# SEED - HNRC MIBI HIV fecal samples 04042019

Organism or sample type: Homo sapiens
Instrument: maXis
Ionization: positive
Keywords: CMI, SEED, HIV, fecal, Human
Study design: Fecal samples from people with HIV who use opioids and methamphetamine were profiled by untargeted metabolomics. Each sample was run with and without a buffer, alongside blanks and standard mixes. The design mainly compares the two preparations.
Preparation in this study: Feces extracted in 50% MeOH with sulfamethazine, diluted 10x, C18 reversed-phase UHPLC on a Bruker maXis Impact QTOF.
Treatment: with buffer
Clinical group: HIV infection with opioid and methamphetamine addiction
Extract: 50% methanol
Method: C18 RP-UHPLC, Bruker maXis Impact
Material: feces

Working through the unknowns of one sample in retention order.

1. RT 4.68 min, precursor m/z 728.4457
strong (>30%): 165.092 133.086 [C6H13O3+] 121.065 [C8H9O+]
medium (5-30%): 728.449 [C34H66NO15+ (precursor)] 711.427 209.117 [C12H17O3+] 177.112 [C8H17O4+] 147.081 [C10H11O+] 129.103 89.060 [C4H9O2+]
Assignment: [M+NH4]+ of C34H62O15; best candidate, uncertain: OCCOCCOCCOCCOCCOCCOCCOCCOCCOCCOCCOCCOCCOCCOc1ccccc1.
Structure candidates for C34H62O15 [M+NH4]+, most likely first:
60% OCCOCCOCCOCCOCCOCCOCCOCCOCCOCCOCCOCCOCCOCCOc1ccccc1
40% none of these

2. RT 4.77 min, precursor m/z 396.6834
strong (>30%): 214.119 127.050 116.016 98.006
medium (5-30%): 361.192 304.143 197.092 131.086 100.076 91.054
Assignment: Low-mass fragments fit 131.086 C10H11+, 91.054 C7H7+. Possible markers: 91.054 (benzyl or tropylium).

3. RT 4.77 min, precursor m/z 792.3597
strong (>30%): 607.279 606.276
medium (5-30%): 792.359 [C40H54N7O6S2+ (precursor)] 608.278 562.286 545.260 491.266 448.261 446.246 98.006 [C4H4NS+]
Assignment: [M+H]+ of C40H53N7O6S2; best candidate, uncertain: CN(Cc1csc(C(C)(C)O)n1)C(=O)NC(CCN1CCOCC1)C(=O)NC(CCC(Cc1ccccc1)NC(=O)OCc1cncs1)Cc1ccccc1.
Structure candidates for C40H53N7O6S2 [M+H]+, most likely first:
60% CN(Cc1csc(C(C)(C)O)n1)C(=O)NC(CCN1CCOCC1)C(=O)NC(CCC(Cc1ccccc1)NC(=O)OCc1cncs1)Cc1ccccc1
4% CC(CO)c1nc(CN(C)C(=O)NC(CCN2CCOCC2)C(=O)NC(CCC(Cc2ccccc2)NC(=O)OCc2cncs2)Cc2ccccc2)cs1 (in silico)
36% none of these

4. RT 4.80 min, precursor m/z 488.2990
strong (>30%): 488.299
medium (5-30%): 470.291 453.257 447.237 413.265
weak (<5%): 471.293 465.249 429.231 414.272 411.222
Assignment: Ion formula probably C26H43NNaO6+.

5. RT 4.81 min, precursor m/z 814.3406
strong (>30%): 814.342 [C40H53N7NaO6S2+ (precursor)] 373.274 355.264
medium (5-30%): 757.300 [C39H50N4NaO6S2+] 756.300 628.255 374.278 356.268 337.253 247.171
Assignment: [M+Na]+ of C40H53N7O6S2; best candidate, uncertain: CN(Cc1csc(C(C)(C)O)n1)C(=O)NC(CCN1CCOCC1)C(=O)NC(CCC(Cc1ccccc1)NC(=O)OCc1cncs1)Cc1ccccc1. This scan alone may not settle the call.
Structure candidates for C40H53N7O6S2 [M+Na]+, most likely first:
64% CN(Cc1csc(C(C)(C)O)n1)C(=O)NC(CCN1CCOCC1)C(=O)NC(CCC(Cc1ccccc1)NC(=O)OCc1cncs1)Cc1ccccc1
36% none of these

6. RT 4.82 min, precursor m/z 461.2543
strong (>30%): 355.227 [C23H31O3+] 303.160 [C18H23O4+] 239.144 [C17H19O+] 225.127 [C16H17O+] 217.122 [C14H17O2+] 197.133 [C15H17+] 183.117 [C14H15+] 171.117 [C13H15+] 157.102 [C12H13+] 145.101 [C11H13+]
Assignment: Likely formula C26H36O7 ([M+H]+, ion C26H37O7+).

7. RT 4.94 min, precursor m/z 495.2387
strong (>30%): 398.274 397.271 [C24H38NaO3+]
medium (5-30%): 464.282 126.021
weak (<5%): 399.276 379.265 339.270 215.178 159.117 [C12H15+] 149.132 [C11H17+]
Assignment: [M+Na]+ of C24H40O7S; probably Ursodeoxycholic acid 3-sulfate, CC(CCC(=O)O)C1CCC2C3C(O)CC4CC(OS(=O)(=O)O)CCC4(C)C3CCC12C or a near isomer.
Structure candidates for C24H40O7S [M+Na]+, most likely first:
10% CC(CCC(=O)O)C1CCC2C3CCC4CC(OS(=O)(=O)O)CCC4(C)C3CC(O)C12C
5% deoxycholic acid 12-sulfate, CC(CCC(=O)O)C1CCC2C3CCC4CC(O)CCC4(C)C3CC(OS(=O)(=O)O)C12C
4% Ursodeoxycholic acid 3-sulfate, CC(CCC(=O)O)C1CCC2C3C(O)CC4CC(OS(=O)(=O)O)CCC4(C)C3CCC12C
81% none of these

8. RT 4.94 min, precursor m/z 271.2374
strong (>30%): 271.238 [C15H31N2O2+ (precursor)]
medium (5-30%): 253.224 195.138 182.191 [C12H24N+] 90.054 [C3H8NO2+]
weak (<5%): 151.147 [C11H19+] 149.129 [C6H17N2O2+] 140.142 [C9H18N+] 109.102 [C8H13+] 95.085 [C7H11+]
Assignment: Ion formula probably C15H31N2O2+.

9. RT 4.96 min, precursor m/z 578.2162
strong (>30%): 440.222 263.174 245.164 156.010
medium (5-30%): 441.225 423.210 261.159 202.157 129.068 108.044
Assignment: Unassigned.

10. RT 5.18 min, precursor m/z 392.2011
strong (>30%): 156.011 [C6H6NO2S+]
medium (5-30%): 356.267 355.264 241.100 [C11H17N2O2S+] 213.164 [C16H21+] 202.158 [C14H20N+] 157.014 120.081 [C8H10N+] 108.044 [C6H6NO+] 92.050 [C6H6N+]
Assignment: [M+H]+ of C20H29N3O3S; best candidate, uncertain: CC(C)CN(CC(O)C(N)Cc1ccccc1)S(=O)(=O)c1ccc(N)cc1.
Structure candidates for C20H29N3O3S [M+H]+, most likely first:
66% CC(C)CN(CC(O)C(N)Cc1ccccc1)S(=O)(=O)c1ccc(N)cc1
34% none of these

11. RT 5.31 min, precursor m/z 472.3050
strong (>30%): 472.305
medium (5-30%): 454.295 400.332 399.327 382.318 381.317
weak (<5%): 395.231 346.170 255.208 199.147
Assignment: Composition C26H43NNaO5+; not identified further. Another ion of the same compound would help confirm this.

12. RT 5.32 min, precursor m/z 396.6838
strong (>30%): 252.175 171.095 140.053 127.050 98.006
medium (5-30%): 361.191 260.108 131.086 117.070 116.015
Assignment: Low-mass fragments fit 131.086 C10H11+, 117.070 C9H9+.

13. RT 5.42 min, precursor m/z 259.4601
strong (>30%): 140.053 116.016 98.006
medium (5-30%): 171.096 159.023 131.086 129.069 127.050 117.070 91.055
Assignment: No confident match or formula.

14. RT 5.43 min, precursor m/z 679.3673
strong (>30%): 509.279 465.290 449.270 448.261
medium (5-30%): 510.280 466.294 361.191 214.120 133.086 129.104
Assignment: [M+H]+ of C36H50N6O5S; a weak lead is CC(C)c1nc(CN(C)C(=O)NC(CCN2CCOCC2)C(=O)NC(CCC(Cc2ccccc2)NC(=O)O)Cc2ccccc2)cs1 or something close to it.
Structure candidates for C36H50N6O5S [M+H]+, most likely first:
39% CC(C)c1nc(CN(C)C(=O)NC(CCN2CCOCC2)C(=O)NC(CCC(Cc2ccccc2)NC(=O)O)Cc2ccccc2)cs1
61% none of these

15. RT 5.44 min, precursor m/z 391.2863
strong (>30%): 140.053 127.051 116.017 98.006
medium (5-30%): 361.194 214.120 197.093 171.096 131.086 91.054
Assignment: Ion formula probably C24H39O4+. Much of the strong signal is not assigned to this ion.
